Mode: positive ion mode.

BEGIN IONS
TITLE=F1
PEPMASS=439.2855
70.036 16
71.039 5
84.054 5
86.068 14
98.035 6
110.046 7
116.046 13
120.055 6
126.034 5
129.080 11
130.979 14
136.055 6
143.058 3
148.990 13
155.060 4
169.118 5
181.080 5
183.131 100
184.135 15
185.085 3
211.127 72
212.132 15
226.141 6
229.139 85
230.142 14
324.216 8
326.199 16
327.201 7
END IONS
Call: No confident match or formula. Observed at 3.0 min.

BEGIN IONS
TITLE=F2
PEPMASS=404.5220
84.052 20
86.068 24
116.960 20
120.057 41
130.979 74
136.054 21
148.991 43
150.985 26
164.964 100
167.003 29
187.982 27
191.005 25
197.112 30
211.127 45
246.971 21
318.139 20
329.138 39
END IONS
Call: Likely inorganic or metal-containing ion. A better scan would help confirm this. Observed at 3.0 min.

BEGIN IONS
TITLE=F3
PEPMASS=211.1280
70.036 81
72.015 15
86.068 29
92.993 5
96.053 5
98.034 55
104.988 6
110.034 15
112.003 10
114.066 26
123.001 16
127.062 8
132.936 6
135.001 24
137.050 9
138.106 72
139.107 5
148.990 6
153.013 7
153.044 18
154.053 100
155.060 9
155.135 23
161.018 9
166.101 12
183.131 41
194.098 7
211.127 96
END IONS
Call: Unassigned. Observed at 2.0 min.

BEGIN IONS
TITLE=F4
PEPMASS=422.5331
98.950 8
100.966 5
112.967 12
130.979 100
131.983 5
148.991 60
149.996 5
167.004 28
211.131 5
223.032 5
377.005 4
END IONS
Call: Likely inorganic or metal-containing ion. Observed at 2.5 min.

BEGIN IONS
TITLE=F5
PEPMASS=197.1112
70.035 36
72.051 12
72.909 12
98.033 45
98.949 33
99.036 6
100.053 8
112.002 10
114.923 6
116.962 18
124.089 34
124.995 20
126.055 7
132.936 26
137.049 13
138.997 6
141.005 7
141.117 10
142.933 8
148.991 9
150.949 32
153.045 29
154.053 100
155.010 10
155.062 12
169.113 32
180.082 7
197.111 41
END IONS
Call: No confident match or formula. Observed at 2.7 min.

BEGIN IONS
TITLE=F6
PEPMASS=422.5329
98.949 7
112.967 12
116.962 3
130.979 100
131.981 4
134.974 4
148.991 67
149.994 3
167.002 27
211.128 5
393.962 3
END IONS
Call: Likely inorganic or metal-containing ion. Observed at 2.5 min.

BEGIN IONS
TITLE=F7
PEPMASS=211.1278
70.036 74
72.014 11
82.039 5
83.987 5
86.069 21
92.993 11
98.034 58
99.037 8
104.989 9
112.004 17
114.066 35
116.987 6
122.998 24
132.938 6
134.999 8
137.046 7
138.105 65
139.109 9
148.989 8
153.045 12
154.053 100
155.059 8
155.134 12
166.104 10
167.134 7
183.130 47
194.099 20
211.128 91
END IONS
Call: Unassigned. Observed at 2.5 min.

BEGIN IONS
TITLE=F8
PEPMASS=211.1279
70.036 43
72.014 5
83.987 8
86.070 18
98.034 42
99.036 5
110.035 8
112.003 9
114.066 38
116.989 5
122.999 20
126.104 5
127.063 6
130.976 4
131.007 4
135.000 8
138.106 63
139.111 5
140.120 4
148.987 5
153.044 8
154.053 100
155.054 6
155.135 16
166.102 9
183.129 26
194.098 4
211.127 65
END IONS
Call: No annotation. Observed at 2.5 min.

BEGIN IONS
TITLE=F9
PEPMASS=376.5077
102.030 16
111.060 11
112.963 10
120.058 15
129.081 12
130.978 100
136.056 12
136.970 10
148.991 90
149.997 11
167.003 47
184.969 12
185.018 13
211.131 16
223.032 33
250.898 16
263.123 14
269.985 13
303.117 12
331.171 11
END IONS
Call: Likely inorganic or metal-containing ion. A better scan would help confirm this. Observed at 3.0 min.

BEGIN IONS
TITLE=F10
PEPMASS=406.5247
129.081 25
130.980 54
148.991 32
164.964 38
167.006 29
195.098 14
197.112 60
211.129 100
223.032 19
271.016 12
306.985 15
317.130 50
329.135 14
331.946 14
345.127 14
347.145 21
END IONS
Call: Likely inorganic or metal-containing ion. A better scan would help confirm this. Observed at 2.3 min.

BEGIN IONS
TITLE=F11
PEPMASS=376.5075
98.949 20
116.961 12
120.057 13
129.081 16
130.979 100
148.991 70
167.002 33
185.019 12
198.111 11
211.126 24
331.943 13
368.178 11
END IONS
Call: Likely inorganic or metal-containing ion. A better scan would help confirm this. Observed at 2.5 min.

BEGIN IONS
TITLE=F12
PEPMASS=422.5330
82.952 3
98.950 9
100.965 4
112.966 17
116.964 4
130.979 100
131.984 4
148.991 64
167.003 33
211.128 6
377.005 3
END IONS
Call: Likely inorganic or metal-containing ion. Observed at 2.4 min.

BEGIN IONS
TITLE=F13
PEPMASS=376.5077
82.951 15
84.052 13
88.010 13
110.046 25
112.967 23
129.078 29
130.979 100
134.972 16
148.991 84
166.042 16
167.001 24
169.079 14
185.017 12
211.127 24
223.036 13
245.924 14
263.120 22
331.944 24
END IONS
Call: Likely inorganic or metal-containing ion. A better scan would help confirm this. Observed at 2.5 min.

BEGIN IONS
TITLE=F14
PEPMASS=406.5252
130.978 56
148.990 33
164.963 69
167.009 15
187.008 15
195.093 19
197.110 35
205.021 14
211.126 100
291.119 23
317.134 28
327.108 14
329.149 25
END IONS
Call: Likely inorganic or metal-containing ion. A better scan would help confirm this. Observed at 2.4 min.

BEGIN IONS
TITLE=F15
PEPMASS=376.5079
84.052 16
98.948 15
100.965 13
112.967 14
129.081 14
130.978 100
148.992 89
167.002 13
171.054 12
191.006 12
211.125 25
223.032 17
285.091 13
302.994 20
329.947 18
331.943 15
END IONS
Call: Likely inorganic or metal-containing ion. A better scan would help confirm this. Observed at 2.5 min.

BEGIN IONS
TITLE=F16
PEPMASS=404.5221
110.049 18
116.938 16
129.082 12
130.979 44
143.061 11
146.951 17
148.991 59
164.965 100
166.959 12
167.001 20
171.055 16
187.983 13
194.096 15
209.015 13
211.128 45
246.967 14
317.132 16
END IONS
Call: Likely inorganic or metal-containing ion. A better scan would help confirm this. Observed at 2.8 min.

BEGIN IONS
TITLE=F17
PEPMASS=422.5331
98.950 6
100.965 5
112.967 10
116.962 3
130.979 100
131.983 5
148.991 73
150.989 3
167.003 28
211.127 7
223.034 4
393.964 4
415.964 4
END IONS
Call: Likely inorganic or metal-containing ion. Observed at 2.5 min.

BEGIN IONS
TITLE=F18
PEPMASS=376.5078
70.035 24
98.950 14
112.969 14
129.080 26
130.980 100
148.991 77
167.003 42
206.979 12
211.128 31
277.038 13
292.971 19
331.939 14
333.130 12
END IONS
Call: Likely inorganic or metal-containing ion. A better scan would help confirm this. Observed at 2.4 min.

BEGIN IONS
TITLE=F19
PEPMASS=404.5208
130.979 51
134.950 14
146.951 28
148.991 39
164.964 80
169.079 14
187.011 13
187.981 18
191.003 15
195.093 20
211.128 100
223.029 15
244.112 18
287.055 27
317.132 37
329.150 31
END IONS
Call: Likely inorganic or metal-containing ion. A better scan would help confirm this. Observed at 2.4 min.

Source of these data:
Organism listed for the study: Skin microbe isolates
MS platform: impact HD
Study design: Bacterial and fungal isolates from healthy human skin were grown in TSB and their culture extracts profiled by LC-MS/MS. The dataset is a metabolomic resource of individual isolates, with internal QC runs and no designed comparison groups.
Setting: human skin isolate
Medium: TSB
Material: culture extract of skin isolate
Extract: SPE HLB, 100% MeOH elution
Dataset: Human Skin Microbiome Isolates
Tags: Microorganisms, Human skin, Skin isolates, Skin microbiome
